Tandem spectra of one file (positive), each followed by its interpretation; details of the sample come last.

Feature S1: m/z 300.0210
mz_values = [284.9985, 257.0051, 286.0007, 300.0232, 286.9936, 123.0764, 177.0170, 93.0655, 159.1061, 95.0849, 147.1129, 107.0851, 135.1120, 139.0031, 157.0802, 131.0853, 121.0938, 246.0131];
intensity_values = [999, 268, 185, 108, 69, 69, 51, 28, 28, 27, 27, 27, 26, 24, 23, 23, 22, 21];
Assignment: Formula candidates: C11H11ClN3O3S+ (score 0.26, explains 61%). tR 6.0 min.

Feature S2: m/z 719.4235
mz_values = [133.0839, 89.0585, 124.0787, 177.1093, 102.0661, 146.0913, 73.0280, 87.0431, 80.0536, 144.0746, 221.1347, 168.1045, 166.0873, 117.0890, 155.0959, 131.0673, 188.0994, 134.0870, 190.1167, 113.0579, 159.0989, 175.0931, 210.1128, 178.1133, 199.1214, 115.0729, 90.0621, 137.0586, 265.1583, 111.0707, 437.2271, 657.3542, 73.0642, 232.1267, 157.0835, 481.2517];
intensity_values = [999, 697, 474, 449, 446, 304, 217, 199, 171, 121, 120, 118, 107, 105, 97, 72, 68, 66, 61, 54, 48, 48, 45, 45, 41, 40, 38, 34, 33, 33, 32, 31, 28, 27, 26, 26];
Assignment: Small ions: 87.0431 C4H7O2+, 73.0280 C3H5O2+. tR 6.1 min.

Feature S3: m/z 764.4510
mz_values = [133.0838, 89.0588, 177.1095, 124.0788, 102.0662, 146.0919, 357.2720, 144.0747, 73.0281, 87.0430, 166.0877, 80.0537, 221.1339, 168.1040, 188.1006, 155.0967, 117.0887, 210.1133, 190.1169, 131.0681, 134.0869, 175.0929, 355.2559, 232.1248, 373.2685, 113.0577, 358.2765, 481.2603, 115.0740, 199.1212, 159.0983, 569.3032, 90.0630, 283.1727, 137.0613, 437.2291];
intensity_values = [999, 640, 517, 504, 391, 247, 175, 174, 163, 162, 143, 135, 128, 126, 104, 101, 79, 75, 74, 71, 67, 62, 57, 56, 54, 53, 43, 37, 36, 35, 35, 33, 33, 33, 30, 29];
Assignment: Small ions: 146.0919 C5H12N3O2+, 89.0588 C4H9O2+, 87.0430 C4H7O2+, 73.0281 C3H5O2+. Commonly read as 89.0588 (polyethylene glycol unit), though other structures fit. tR 6.1 min.

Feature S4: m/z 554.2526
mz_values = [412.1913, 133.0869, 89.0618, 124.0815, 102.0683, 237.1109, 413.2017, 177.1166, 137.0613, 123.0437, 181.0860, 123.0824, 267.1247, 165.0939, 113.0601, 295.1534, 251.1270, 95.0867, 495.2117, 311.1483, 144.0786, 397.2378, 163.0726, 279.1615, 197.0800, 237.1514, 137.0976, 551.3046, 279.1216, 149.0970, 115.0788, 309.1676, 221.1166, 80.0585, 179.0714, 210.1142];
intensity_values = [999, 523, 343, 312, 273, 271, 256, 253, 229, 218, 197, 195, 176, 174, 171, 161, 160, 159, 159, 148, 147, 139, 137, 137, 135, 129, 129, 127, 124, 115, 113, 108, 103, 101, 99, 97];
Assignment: Small ions: 149.0970 C10H13O+, 137.0976 C9H13O+, 133.0869 C6H13O3+, 95.0867 C7H11+. Commonly read as 133.0869 (polyethylene glycol unit), though other structures fit. tR 6.2 min.

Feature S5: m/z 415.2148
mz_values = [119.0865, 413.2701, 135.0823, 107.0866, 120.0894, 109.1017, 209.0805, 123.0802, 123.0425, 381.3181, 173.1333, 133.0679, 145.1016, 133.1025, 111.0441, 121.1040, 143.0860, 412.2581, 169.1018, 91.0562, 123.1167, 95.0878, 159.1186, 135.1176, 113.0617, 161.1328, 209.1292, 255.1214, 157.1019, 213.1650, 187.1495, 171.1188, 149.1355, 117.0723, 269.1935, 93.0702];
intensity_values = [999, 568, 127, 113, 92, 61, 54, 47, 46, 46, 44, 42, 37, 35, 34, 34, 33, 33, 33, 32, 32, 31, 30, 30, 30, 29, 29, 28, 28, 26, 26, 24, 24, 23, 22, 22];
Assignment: Best ion formula, uncertain: C24H31O6+. (p = 0.71). tR 6.2 min.
Peak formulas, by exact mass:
  209.0805 C11H13O4+
  173.1333 C13H17+
  123.0802 C8H11O+
  119.0865 C9H11+
  109.1017 C8H13+
  107.0866 C8H11+

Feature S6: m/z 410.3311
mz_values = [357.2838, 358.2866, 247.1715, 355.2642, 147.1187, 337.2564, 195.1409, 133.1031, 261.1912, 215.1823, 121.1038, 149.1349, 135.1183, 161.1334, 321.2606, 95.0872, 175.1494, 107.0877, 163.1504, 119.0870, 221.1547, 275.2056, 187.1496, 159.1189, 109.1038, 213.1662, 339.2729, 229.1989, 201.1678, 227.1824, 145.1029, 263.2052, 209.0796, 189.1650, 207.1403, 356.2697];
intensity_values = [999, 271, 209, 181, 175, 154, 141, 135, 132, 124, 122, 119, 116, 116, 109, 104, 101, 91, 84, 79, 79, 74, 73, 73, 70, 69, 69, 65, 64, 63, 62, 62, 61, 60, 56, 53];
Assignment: Small ions: 161.1334 C12H17+, 135.1183 C10H15+, 119.0870 C9H11+. tR 6.5 min.

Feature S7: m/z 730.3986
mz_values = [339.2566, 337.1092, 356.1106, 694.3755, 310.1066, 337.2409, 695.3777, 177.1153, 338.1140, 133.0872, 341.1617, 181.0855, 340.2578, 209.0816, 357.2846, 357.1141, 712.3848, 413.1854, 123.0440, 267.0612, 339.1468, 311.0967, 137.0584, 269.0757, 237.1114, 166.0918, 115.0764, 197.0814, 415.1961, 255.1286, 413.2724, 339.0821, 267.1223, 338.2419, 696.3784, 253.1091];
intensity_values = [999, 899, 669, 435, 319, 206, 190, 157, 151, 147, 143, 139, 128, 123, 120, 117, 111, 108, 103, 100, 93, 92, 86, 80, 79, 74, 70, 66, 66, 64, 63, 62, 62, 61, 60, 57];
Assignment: Losses from the precursor: H2O to 712.3848, 2 H2O to 694.3755. Small ions: 115.0764 C6H11O2+. tR 6.6 min.

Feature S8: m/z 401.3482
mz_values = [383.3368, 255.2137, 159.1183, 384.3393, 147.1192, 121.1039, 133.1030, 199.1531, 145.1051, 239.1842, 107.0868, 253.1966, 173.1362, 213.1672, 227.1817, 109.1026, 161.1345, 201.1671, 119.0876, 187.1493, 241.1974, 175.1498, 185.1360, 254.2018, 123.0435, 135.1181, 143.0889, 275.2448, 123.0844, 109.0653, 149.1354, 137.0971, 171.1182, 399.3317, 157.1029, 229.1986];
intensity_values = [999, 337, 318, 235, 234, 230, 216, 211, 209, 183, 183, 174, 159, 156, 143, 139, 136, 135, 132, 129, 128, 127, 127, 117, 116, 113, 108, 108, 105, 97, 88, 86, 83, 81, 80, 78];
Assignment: Losses from the precursor: H2O to 383.3368. Small ions: 171.1182 C13H15+, 159.1183 C12H15+, 137.0971 C9H13O+, 135.1181 C10H15+, 109.1026 C8H13+, 107.0868 C8H11+. tR 6.7 min.

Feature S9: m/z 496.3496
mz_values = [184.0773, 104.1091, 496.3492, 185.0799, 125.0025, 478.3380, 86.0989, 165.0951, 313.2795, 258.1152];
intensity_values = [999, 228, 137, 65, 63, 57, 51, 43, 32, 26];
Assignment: Best ion formula, uncertain: C24H50NO9+. This spectrum alone may not be enough to confirm it. (p = 0.60). tR 7.0 min.
Peak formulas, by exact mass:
  496.3492 C24H50NO9+ precursor
  478.3380 C24H48NO8+
  184.0773 C12H10NO+

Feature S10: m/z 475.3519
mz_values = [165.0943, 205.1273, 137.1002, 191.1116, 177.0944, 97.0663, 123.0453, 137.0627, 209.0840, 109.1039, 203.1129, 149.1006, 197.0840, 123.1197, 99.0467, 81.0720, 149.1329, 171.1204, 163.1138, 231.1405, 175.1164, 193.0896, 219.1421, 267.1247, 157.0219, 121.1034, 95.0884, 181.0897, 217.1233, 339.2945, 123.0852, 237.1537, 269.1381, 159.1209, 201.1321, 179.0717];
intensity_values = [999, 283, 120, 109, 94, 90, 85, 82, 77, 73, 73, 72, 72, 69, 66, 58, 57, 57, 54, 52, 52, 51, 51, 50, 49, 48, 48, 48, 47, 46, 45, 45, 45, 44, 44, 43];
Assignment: Small ions: 149.1329 C11H17+, 123.0453 C7H7O2+. tR 7.1 min.

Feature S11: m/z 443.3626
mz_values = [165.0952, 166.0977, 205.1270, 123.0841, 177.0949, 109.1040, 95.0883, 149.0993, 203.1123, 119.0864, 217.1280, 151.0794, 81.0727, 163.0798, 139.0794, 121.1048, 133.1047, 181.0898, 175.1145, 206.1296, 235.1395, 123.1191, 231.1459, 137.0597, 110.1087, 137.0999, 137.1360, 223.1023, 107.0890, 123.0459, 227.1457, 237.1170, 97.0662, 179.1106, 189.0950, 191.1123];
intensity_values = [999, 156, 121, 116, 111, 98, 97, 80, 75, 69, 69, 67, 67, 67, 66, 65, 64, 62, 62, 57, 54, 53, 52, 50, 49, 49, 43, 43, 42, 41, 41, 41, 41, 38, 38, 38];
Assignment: Best ion formula, uncertain: C28H47N2O2+. This ion alone may not settle the call. Some main peaks are unassigned, so the spectrum may be mixed. tR 7.2 min.

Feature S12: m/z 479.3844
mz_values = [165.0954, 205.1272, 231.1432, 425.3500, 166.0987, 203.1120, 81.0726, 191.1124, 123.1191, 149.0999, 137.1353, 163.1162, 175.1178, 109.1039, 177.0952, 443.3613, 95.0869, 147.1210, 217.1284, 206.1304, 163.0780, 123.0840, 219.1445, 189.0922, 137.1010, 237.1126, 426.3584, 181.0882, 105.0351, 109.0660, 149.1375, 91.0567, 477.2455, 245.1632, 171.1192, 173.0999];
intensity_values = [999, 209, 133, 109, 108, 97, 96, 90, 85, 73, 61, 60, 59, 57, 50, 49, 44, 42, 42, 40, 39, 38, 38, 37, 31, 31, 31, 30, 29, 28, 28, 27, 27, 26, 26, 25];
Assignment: Best ion formula, uncertain: C28H51N2O4+. This ion alone may not settle the call. Some main peaks are unassigned, so the spectrum may be mixed. tR 7.2 min.

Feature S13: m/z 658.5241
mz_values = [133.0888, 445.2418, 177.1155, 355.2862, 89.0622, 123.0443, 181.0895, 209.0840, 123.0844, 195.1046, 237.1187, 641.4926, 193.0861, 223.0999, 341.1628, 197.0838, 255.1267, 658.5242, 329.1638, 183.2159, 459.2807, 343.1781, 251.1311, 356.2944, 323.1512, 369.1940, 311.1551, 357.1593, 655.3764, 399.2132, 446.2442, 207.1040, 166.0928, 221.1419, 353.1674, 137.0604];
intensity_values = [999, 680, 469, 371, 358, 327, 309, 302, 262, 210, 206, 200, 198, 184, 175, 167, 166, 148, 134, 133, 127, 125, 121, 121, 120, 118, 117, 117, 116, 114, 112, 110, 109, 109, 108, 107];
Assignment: Best ion formula, uncertain: C37H72NO8+. This spectrum alone may not be enough to confirm it. (p = 0.54). tR 7.9 min.
Peak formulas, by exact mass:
  658.5242 C37H72NO8+ precursor
  356.2944 C24H38NO+
  355.2862 C21H39O4+
  323.1512 C17H23O6+
  255.1267 C16H17NO2+•
  251.1311 C17H17NO+•
  223.0999 C15H13NO+•
  221.1419 C13H19NO2+•
  209.0840 C14H11NO+•
  207.1040 C15H13N+•
  197.0838 C13H11NO+•
  195.1046 C14H13N+•
  193.0861 C11H13O3+
  181.0895 C13H11N+•
  177.1155 C11H15NO+•
  137.0604 C8H9O2+
  123.0443 C7H7O2+

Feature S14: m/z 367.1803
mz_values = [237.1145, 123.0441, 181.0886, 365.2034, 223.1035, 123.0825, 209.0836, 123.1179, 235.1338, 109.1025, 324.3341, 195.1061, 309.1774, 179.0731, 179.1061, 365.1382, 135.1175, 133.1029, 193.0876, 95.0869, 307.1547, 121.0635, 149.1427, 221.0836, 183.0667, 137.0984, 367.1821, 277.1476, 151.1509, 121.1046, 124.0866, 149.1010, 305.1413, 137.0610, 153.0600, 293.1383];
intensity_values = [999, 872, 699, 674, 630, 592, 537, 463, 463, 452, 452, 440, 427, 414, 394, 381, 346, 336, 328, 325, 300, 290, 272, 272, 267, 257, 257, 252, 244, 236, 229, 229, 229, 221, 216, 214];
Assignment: Small ions: 135.1175 C10H15+, 123.1179 C9H15+, 109.1025 C8H13+, 95.0869 C7H11+. tR 8.0 min.

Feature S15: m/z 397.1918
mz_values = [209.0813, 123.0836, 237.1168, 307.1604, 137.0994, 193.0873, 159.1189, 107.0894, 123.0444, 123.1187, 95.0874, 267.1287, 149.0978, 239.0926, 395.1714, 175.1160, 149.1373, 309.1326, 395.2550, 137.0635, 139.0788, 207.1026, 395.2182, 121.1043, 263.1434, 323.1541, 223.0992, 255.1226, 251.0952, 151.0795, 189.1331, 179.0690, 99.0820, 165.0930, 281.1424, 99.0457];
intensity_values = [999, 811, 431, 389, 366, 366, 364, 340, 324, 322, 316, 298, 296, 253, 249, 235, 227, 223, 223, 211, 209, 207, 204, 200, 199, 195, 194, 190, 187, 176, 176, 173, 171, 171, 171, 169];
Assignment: Unassigned. tR 8.1 min.

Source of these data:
Organism or sample type: Homo sapiens
Mass spectrometer: maXis
Preparation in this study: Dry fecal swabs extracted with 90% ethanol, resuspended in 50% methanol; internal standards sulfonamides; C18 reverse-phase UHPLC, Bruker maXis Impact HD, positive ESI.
This injection: material: feces (swab extract); method: C18 RP-UHPLC, positive ESI, Bruker maXis Impact HD; extract: 90% ethanol, resuspended in 50% methanol
Data set: feeding study
Tags: human, fecal, swab wash test
